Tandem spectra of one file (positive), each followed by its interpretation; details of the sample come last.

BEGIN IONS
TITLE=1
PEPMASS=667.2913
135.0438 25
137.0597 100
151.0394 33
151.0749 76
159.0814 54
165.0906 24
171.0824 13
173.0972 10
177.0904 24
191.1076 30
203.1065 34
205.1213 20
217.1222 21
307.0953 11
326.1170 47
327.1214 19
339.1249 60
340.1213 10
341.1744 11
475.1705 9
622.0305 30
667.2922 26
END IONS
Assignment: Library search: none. Ranked ion formulas (unconfirmed): C40H43O9+, score 0.18. It comes off at 299 s.

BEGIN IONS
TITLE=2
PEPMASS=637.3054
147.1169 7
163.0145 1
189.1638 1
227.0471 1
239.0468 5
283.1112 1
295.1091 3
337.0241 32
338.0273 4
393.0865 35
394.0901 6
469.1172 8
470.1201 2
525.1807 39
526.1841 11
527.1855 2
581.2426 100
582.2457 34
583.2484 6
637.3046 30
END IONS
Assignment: Tentative composition C33H51O8P2+. Estimated probability 0.58. It comes off at 408 s.
Candidates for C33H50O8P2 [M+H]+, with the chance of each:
- 0.47 CC(C)(C)c1ccc(OP2(=O)OCC3(CO2)COP(=O)(Oc2ccc(C(C)(C)C)cc2C(C)(C)C)OC3)c(C(C)(C)C)c1
- 0.53 not listed
Fragment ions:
- m/z 637.3046 C33H51O8P2+ (precursor)
- m/z 581.2426 C29H43O8P2+
- m/z 525.1807 C25H35O8P2+
- m/z 469.1172 C21H27O8P2+
- m/z 393.0865 C15H23O8P2+
- m/z 337.0241 C11H15O8P2+
- m/z 239.0468 C11H12O4P+
- m/z 147.1169 C11H15+

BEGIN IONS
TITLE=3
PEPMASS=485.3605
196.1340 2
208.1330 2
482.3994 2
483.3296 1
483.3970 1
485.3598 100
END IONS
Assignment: Tentative composition C29H50NaO4+. This ion alone may not settle the call. It comes off at 406 s.

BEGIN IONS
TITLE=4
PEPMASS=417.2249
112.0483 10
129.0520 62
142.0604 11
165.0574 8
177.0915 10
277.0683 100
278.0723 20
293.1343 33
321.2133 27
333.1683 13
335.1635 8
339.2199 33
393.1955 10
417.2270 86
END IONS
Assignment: [M+Na]+ of C22H34O6; a weak lead is CCCCCCCCCCOC(=O)c1ccccc1C(=O)OCCOCCO or something close to it. Class: Benzene and substituted derivatives. Estimated probability 0.58. It comes off at 330 s.
Candidates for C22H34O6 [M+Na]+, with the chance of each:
- 0.58 CCCCCCCCCCOC(=O)c1ccccc1C(=O)OCCOCCO
- 0.42 not listed
Fragment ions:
- m/z 417.2270 C22H34NaO6+ (precursor)
- m/z 277.0683 C12H14NaO6+
- m/z 177.0915 C11H13O2+
- m/z 129.0520 C4H10NaO3+

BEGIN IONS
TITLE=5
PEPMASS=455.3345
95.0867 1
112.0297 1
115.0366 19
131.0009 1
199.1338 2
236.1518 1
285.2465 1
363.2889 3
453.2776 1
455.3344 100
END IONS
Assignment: Ion C24H48NaO6+, likely [M+Na]+ of C24H48O6; structure open. Estimated probability 0.87. It comes off at 339 s.
Fragment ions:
- m/z 455.3344 C24H48NaO6+ (precursor)
- m/z 199.1338 C11H19O3+
- m/z 115.0366 C3H8NaO3+

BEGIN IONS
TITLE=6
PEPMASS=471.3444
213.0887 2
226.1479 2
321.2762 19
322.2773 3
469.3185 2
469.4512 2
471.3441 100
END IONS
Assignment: Tentative composition C28H48NaO4+. This scan alone may not settle the call. Estimated probability 0.72. It comes off at 354 s.
Fragment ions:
- m/z 471.3441 C28H48NaO4+ (precursor)
- m/z 321.2762 C19H38NaO2+
- m/z 213.0887 C12H14NaO2+

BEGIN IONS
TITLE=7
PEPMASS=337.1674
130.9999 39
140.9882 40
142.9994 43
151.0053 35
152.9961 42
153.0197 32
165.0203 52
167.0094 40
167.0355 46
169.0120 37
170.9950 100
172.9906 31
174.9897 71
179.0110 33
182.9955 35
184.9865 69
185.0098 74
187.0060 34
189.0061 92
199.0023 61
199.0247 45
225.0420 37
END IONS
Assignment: Reads as metal adduct ion. This scan alone may not settle the call. Estimated probability 0.55. It comes off at 392 s.

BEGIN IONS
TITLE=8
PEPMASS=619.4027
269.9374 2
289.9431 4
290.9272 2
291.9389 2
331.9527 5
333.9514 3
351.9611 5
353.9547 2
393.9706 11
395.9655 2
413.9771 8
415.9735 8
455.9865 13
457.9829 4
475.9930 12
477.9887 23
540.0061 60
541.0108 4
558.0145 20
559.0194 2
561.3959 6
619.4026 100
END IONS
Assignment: Tentative composition C30H60NaO11+. Some main peaks are unassigned, so the spectrum may be mixed. It comes off at 343 s.

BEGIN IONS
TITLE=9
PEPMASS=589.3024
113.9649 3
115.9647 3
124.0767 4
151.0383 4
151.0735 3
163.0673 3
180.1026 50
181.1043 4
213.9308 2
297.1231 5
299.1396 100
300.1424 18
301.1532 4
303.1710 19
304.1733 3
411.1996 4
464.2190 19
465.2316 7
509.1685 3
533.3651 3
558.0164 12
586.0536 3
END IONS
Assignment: [M+H]+ of C33H40N4O6; a weak lead is C=CC1=C(C)C(Cc2[nH]c(Cc3[nH]c(C=C4NC(=O)C(C)=C4CC)c(C)c3CCC(=O)O)c(CCC(=O)O)c2C)NC1=O or something close to it. Class: Tetrapyrroles and derivatives. Estimated probability 0.51. It comes off at 295 s.
Fragment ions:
- m/z 464.2190 C26H30N3O5+
- m/z 303.1710 C17H23N2O3+
- m/z 299.1396 C17H19N2O3+
- m/z 297.1231 C17H17N2O3+
- m/z 180.1026 C10H14NO2+

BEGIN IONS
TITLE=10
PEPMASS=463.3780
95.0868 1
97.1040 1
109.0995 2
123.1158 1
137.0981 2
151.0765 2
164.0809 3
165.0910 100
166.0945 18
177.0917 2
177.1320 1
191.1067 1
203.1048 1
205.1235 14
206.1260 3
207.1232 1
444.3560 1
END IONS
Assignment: Tentative composition C29H51O4+. Estimated probability 0.80. It comes off at 353 s.
Fragment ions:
- m/z 205.1235 C13H17O2+
- m/z 165.0910 C10H13O2+

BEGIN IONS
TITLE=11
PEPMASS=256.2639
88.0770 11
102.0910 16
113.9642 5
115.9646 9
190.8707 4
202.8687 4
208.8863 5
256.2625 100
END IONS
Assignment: The ion is C16H34NO+. This scan alone may not settle the call. It comes off at 375 s.

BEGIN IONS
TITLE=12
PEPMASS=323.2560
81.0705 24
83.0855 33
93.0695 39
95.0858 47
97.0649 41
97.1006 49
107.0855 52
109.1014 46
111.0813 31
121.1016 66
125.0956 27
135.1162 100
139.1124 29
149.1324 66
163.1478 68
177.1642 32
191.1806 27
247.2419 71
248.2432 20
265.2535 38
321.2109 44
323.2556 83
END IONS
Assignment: Tentative composition C18H36NaO3+. Estimated probability 0.75. It comes off at 332 s.
Candidates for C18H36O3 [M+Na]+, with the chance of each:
- 0.24 18-hydroxyoctadecanoic acid, O=C(O)CCCCCCCCCCCCCCCCCO
- 0.11 10(S)-Hydroxyoctadecanoic acid, CCCCCCCCC(O)CCCCCCCCC(=O)O
- 0.04 9-hydroxy-octadecanoate, CCCCCCCCCC(O)CCCCCCCC(=O)O
- 0.04 11-Hydroxystearic acid, CCCCCCCC(O)CCCCCCCCCC(=O)O
- 0.57 not listed
Fragment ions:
- m/z 323.2556 C18H36NaO3+ (precursor)
- m/z 265.2535 C18H33O+
- m/z 247.2419 C18H31+
- m/z 177.1642 C13H21+
- m/z 163.1478 C12H19+
- m/z 149.1324 C11H17+
- m/z 139.1124 C9H15O+
- m/z 135.1162 C10H15+
- m/z 125.0956 C8H13O+
- m/z 121.1016 C9H13+
- m/z 111.0813 C7H11O+
- m/z 109.1014 C8H13+
- m/z 107.0855 C8H11+
- m/z 97.1006 C7H13+
- m/z 97.0649 C6H9O+
- m/z 95.0858 C7H11+
- m/z 93.0695 C7H9+
- m/z 83.0855 C6H11+
- m/z 81.0705 C6H9+

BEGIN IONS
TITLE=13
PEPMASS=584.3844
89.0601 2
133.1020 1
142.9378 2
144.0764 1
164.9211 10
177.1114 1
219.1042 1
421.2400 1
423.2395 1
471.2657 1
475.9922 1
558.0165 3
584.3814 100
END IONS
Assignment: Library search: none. No confident formula. Low-mass fragments fit 144.0764 C5H10N3O2+, 133.1020 C10H13+, 89.0601 C4H9O2+. It comes off at 420 s.

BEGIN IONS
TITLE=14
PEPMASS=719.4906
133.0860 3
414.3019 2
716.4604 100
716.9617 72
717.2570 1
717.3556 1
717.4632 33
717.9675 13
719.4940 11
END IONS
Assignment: Tentative composition C36H72NaO12+. This ion alone may not settle the call. Some main peaks are unassigned, so the spectrum may be mixed. It comes off at 412 s.

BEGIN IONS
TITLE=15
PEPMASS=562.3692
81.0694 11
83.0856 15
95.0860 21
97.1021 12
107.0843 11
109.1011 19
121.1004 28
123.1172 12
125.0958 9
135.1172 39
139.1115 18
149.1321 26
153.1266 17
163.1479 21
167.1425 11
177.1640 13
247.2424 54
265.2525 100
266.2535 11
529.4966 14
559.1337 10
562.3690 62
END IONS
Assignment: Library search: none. No confident formula. Low-mass fragments fit 163.1479 C12H19+, 149.1321 C11H17+, 135.1172 C10H15+, 123.1172 C9H15+, 109.1011 C8H13+, 97.1021 C7H13+, 95.0860 C7H11+, 83.0856 C6H11+, 81.0694 C6H9+. It comes off at 423 s.

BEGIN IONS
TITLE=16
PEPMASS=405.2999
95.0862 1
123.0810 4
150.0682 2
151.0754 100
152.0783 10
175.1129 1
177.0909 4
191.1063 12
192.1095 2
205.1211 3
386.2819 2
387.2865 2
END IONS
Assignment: [M+H]+ of C25H40O4; probably 11'-Carboxy-gamma-chromanol, Cc1c(O)cc2c(c1C)OC(C)(CCCC(C)CCCC(C)CCC(=O)O)CC2 or a near isomer. Class: Prenol lipids. Estimated probability 0.71. It comes off at 360 s.
Candidates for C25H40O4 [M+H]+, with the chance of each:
- 0.71 11'-Carboxy-gamma-chromanol, Cc1c(O)cc2c(c1C)OC(C)(CCCC(C)CCCC(C)CCC(=O)O)CC2
- 0.29 not listed
Fragment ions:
- m/z 191.1063 C12H15O2+
- m/z 151.0754 C9H11O2+

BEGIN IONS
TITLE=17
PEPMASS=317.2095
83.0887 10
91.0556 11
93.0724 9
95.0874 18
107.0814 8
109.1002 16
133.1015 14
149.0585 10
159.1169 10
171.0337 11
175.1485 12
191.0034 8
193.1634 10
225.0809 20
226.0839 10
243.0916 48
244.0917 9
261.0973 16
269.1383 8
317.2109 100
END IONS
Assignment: The ion is C18H30NaO3+. This ion alone may not settle the call. It comes off at 307 s.

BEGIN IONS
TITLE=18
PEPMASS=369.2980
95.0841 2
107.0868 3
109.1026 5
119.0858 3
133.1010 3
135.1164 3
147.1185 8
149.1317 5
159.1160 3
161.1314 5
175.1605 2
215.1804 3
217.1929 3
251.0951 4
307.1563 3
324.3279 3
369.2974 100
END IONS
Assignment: Tentative composition C20H42NaO4+. This scan alone may not settle the call. It comes off at 398 s.

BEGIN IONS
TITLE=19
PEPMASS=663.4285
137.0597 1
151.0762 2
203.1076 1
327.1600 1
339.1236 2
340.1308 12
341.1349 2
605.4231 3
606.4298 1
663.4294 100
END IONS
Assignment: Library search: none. Ranked ion formulas (unconfirmed): C41H59O7+, score 0.17. It comes off at 341 s.

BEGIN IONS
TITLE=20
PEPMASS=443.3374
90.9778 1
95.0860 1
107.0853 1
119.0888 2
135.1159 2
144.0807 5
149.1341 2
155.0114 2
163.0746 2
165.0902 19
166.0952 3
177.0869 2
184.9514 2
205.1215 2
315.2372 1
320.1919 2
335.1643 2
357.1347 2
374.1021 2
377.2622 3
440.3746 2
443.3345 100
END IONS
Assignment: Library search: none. No confident formula. Low-mass fragments fit 144.0807 C10H10N+, 107.0853 C8H11+, 95.0860 C7H11+. It comes off at 363 s.

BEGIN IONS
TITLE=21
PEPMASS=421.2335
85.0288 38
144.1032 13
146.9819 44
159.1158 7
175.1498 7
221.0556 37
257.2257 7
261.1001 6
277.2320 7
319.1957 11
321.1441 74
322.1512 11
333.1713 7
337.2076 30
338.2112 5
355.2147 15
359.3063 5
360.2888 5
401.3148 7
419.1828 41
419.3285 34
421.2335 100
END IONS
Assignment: [M+Na]+ of C18H39O7P; a weak lead is Tri(butoxyethyl)phosphate, CCCCOCCOP(=O)(OCCOCCCC)OCCOCCCC or something close to it. Class: Organic phosphoric acids and derivatives. Estimated probability 0.67. It comes off at 307 s.
Candidates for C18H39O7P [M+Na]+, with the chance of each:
- 0.43 Tri(butoxyethyl)phosphate, CCCCOCCOP(=O)(OCCOCCCC)OCCOCCCC
- 0.16 tris[2-(2-methylpropoxy)ethyl] phosphate, CC(C)COCCOP(=O)(OCCOCC(C)C)OCCOCC(C)C
- 0.06 tris[2-[(2-methylpropan-2-yl)oxy]ethyl] phosphate, CC(C)(C)OCCOP(=O)(OCCOC(C)(C)C)OCCOC(C)(C)C
- 0.04 tris[1-(2-methylpropoxy)ethyl] phosphate, CC(C)COC(C)OP(=O)(OC(C)OCC(C)C)OC(C)OCC(C)C
- 0.31 not listed
Fragment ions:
- m/z 421.2335 C18H39NaO7P+ (precursor)
- m/z 321.1441 C12H27NaO6P+
- m/z 221.0556 C6H15NaO5P+
- m/z 146.9819 C2H5NaO4P+
- m/z 85.0288 C4H5O2+

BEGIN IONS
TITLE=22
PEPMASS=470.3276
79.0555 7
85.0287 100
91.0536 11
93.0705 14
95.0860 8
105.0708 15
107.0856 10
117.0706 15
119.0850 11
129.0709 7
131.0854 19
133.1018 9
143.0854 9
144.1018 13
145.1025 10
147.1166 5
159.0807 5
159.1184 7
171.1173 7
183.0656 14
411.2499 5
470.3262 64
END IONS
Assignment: A weak lead: CAR 22:7, C29H43NO4, [M+H]+. Estimated probability 0.73. It comes off at 305 s.
Fragment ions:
- m/z 470.3262 C29H44NO4+ (precursor)
- m/z 183.0656 C9H11O4+
- m/z 171.1173 C13H15+
- m/z 159.0807 C11H11O+
- m/z 147.1166 C11H15+
- m/z 145.1025 C11H13+
- m/z 144.1018 C7H14NO2+
- m/z 143.0854 C11H11+
- m/z 133.1018 C10H13+
- m/z 131.0854 C10H11+
- m/z 129.0709 C10H9+
- m/z 119.0850 C9H11+
- m/z 117.0706 C9H9+
- m/z 107.0856 C8H11+
- m/z 105.0708 C8H9+
- m/z 95.0860 C7H11+
- m/z 93.0705 C7H9+
- m/z 91.0536 C7H7+
- m/z 85.0287 C4H5O2+
